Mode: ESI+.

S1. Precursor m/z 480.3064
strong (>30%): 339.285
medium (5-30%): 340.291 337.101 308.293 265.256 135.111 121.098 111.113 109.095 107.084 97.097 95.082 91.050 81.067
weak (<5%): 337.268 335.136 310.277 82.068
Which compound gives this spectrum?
Ion formula C23H47NO7P+; adduct and structure open. RT 402 s.

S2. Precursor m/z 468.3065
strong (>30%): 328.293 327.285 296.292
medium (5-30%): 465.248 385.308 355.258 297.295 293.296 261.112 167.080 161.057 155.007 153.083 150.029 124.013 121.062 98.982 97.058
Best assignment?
Ion formula C22H47NO7P+; adduct and structure open. RT 419 s.

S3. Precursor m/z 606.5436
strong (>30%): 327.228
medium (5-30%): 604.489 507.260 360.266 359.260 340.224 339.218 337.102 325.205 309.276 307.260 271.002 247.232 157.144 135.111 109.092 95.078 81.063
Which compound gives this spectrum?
Best ion formula, uncertain: C38H72NO4+. Some main peaks are unassigned, so the spectrum may be mixed. RT 539 s.

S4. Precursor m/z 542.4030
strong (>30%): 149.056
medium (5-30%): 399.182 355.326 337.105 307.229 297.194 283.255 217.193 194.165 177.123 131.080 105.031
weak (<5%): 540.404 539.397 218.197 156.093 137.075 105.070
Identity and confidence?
Best ion formula, uncertain: C30H56NO7+. Some main peaks are unassigned, so the spectrum may be mixed. RT 551 s.

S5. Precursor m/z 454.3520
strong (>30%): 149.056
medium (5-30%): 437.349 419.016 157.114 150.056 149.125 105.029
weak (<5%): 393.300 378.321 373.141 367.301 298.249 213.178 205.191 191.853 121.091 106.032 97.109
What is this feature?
Best ion formula, uncertain: C26H48NO5+. Some main peaks are unassigned, so the spectrum may be mixed. RT 561 s.

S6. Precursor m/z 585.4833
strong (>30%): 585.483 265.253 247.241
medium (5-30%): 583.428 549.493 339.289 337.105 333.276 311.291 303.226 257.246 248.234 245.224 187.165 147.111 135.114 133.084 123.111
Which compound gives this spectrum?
No confident formula. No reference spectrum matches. RT 565 s.

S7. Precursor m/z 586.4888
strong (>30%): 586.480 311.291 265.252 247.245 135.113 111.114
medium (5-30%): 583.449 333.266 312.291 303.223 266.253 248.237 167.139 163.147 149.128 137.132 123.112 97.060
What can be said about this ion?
By mass alone: 149.128 C6H17N2O2+, 137.132 C10H17+. No confident formula. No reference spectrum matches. RT 584 s.

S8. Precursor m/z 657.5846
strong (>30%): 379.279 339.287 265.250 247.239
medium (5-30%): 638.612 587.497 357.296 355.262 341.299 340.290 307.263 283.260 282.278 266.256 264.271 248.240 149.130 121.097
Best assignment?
By mass alone: 121.097 C4H13N2O2+. No confident formula. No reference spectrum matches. RT 598 s.

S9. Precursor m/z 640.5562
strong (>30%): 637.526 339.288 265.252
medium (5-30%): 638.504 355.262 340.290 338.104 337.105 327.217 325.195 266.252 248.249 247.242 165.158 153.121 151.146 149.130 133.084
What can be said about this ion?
No confident formula. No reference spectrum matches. RT 600 s.

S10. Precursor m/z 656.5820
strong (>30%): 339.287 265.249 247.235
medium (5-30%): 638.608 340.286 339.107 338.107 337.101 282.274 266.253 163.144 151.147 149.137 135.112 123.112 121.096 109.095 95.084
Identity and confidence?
Best ion formula, uncertain: C39H78NO6+. Some main peaks are unassigned, so the spectrum may be mixed. RT 601 s.

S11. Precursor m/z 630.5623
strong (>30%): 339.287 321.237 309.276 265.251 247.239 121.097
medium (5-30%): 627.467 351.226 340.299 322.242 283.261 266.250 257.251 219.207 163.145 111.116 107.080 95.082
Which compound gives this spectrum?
Best ion formula, uncertain: C37H76NO6+. A better scan would help confirm this. RT 602 s.

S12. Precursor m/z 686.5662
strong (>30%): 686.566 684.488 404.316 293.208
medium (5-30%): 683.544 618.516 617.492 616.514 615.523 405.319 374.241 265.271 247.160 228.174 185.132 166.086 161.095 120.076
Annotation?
Best ion formula, uncertain: C43H76NO5+. A better scan would help confirm this. RT 620 s.

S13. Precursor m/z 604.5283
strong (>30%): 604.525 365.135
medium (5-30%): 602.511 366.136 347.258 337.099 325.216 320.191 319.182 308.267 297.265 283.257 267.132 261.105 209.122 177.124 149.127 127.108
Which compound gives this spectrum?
Best ion formula, uncertain: C38H70NO4+. Some main peaks are unassigned, so the spectrum may be mixed. RT 625 s.

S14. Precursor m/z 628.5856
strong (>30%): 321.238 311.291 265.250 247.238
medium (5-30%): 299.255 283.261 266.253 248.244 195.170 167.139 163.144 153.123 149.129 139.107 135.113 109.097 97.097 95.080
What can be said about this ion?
No confident formula. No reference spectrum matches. RT 627 s.

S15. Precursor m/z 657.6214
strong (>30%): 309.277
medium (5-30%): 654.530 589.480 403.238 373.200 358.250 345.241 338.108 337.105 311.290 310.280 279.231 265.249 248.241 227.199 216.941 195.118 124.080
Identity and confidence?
No confident formula. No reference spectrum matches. RT 646 s.

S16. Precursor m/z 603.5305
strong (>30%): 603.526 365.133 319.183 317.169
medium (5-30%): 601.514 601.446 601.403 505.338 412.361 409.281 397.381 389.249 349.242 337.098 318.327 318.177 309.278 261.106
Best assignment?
No confident formula. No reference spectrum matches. RT 653 s.

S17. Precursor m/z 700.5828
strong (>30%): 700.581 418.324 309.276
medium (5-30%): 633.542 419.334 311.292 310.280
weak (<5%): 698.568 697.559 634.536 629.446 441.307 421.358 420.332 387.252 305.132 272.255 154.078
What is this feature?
Best ion formula, uncertain: C42H79NNaO5+. (p = 0.65). RT 658 s.
Fragment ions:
- 700.581 precursor
- 309.276 C18H38NaO2+
Candidates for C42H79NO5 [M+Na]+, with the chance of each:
- CCCCCCCCC=CCCCCCCCC(=O)OCCN(CCO)CCOC(=O)CCCCCCCC=CCCCCCCCC (0.39)
- CCCCCCCCC=CCCCCCCCC(=O)OC(C)N(CCO)C(C)OC(=O)CCCCCCCC=CCCCCCCCC (0.06)
- something else (0.55)

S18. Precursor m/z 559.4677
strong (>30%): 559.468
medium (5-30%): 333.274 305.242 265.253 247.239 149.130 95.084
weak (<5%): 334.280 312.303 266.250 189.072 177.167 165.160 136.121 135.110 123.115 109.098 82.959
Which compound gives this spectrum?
C34H64NaO4+; most likely C34H64O4 as [M+Na]+. No structure assigned. Likely class: Fatty Acyls. This ion alone may not settle the call. (p = 0.84). RT 675 s.
Fragment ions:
- 559.468 precursor
- 333.274 C20H38NaO2+
- 265.253 C18H33O+
- 95.084 C7H11+

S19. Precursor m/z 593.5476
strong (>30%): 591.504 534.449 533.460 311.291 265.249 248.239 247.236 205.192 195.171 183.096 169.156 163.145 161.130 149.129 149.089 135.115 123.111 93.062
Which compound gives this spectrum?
Best ion formula, uncertain: C38H73O4+. Some main peaks are unassigned, so the spectrum may be mixed. RT 679 s.

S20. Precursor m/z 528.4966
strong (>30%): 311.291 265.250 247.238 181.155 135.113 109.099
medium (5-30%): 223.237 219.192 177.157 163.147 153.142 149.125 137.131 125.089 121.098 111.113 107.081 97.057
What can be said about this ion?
C32H66NO4+; most likely C32H62O4 as [M+NH4]+. No structure assigned. Some main peaks are unassigned, so the spectrum may be mixed. RT 698 s.

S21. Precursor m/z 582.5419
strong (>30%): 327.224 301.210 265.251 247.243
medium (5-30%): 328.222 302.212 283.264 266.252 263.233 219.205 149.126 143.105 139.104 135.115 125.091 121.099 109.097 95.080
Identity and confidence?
Best ion formula, uncertain: C36H72NO4+. Some main peaks are unassigned, so the spectrum may be mixed. RT 725 s.

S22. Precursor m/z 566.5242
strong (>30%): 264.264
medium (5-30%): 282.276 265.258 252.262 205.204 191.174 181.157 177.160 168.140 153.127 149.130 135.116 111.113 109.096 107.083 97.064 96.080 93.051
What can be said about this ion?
By mass alone: 135.116 C10H15+, 96.080 C6H10N+. No confident formula. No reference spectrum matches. RT 743 s.

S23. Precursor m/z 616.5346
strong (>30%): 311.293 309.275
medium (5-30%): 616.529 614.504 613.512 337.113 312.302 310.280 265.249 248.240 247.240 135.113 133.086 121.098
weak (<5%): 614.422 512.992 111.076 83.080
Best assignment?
Best ion formula, uncertain: C40H71O4+. The selected precursor is its M+1 isotope peak. RT 759 s.

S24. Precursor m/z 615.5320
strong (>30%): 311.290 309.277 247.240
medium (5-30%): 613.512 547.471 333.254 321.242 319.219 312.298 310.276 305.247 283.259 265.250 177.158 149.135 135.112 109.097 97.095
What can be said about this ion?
[M+Na]+ of C38H72O4; probably 12-[(Z)-icos-11-enoyl]oxyoctadecanoic acid, CCCCCCCCC=CCCCCCCCCCC(=O)OC(CCCCCC)CCCCCCCCCCC(=O)O or a near isomer. A better scan would help confirm this. (p = 0.82). RT 762 s.
Fragment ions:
- 321.242 C20H33O3+
- 305.247 C20H33O2+
- 265.250 C16H34NaO+

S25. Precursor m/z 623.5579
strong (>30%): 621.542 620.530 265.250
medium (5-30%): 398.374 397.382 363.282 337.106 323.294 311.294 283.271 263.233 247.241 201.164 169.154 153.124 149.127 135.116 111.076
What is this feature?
Best ion formula, uncertain: C39H75O5+. RT 762 s.

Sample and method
Species: Homo sapiens
Instrument: maXis
Study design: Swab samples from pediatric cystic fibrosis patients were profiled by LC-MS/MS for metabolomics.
Method: maXis LC-MS/MS
Clinical group: pediatric cystic fibrosis
Dataset: Pediatric CF samples
Tags: Cystic fibrosis, pediatric
